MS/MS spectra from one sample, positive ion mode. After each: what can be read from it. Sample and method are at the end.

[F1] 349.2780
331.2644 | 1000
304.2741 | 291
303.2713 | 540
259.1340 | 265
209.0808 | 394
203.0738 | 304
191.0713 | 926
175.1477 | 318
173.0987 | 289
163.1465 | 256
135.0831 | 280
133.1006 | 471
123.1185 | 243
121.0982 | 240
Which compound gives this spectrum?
Best ion formula, uncertain: C22H37O3+. Observed at 8.8 min.

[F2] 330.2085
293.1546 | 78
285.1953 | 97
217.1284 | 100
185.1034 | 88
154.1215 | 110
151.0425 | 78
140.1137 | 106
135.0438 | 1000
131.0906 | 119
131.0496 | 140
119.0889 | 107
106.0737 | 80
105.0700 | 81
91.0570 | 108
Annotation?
Best ion formula, uncertain: C20H28NO3+. Observed at 9.2 min.
Annotated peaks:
105.0700 C8H9+
131.0496 C9H7O+
135.0438 C8H7O2+

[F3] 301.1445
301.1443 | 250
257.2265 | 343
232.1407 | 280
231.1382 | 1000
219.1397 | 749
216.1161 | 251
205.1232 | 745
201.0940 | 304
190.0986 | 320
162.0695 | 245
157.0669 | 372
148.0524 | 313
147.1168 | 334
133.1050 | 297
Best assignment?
Best ion formula, uncertain: C18H21O4+. May be an in-source fragment. Observed at 10.0 min.
Annotated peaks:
147.1168 C11H15+
148.0524 C9H8O2+•
162.0695 C10H10O2+•
190.0986 C12H14O2+•
205.1232 C13H17O2+ (loss of C5H4O2)
216.1161 C14H16O2+•
219.1397 C14H19O2+ (loss of C4H2O2)
231.1382 C15H19O2+ (loss of C3H2O2)
301.1443 C18H21O4+ precursor

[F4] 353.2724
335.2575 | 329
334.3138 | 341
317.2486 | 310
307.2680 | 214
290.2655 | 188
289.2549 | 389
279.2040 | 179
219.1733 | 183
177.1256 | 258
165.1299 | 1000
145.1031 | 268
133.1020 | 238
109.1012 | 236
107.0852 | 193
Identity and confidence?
Best ion formula, uncertain: C21H37O4+. This scan alone may not settle the call. Observed at 10.1 min.

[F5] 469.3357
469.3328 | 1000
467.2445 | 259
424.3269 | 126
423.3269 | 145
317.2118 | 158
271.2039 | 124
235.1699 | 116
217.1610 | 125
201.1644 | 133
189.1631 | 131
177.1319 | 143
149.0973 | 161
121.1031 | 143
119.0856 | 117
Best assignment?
Composition C30H45O4+; not identified further. Observed at 10.4 min.

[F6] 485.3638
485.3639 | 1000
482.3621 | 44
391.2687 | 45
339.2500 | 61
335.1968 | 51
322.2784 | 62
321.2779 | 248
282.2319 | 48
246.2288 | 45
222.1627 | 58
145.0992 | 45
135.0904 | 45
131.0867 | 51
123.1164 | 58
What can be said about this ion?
Small ions: 131.0867 C10H11+. No formula scored well. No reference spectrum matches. Observed at 10.5 min.

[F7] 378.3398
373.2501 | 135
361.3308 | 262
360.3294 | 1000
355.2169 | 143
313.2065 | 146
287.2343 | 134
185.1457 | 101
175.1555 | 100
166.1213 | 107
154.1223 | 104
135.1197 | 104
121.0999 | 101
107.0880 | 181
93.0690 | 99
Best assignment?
Composition C24H44NO2+; not identified further. Observed at 10.8 min.

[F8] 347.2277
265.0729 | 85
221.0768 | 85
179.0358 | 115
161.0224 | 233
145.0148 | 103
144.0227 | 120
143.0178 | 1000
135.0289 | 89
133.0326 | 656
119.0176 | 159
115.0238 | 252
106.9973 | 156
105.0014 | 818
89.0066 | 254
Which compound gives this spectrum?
Best ion formula, uncertain: C18H35O4S+. Observed at 11.5 min.
Annotated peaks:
89.0066 C3H5OS+
105.0014 C3H5O2S+
119.0176 C4H7O2S+
133.0326 C5H9O2S+
143.0178 C6H7O2S+

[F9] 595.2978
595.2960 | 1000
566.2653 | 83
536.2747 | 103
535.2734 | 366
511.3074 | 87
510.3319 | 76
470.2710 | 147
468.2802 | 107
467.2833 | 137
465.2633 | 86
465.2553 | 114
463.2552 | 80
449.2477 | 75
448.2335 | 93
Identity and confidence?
Neutral losses: C2H4O2 to 535.2734, C5H8O4 to 463.2552. No formula scored well. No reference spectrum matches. Observed at 11.6 min.

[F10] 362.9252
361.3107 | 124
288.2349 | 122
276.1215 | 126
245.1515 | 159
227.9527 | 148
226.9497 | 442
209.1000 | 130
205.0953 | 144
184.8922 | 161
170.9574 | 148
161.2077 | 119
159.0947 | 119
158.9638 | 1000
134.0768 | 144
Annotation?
No formula scored well. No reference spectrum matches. Observed at 16.1 min.

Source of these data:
Organism: Homo sapiens
Mass spectrometer: maXis
Study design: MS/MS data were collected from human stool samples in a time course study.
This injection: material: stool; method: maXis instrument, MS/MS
Title: Human Stool Study from Human Stool
Keywords: Human, Time Course, Stool
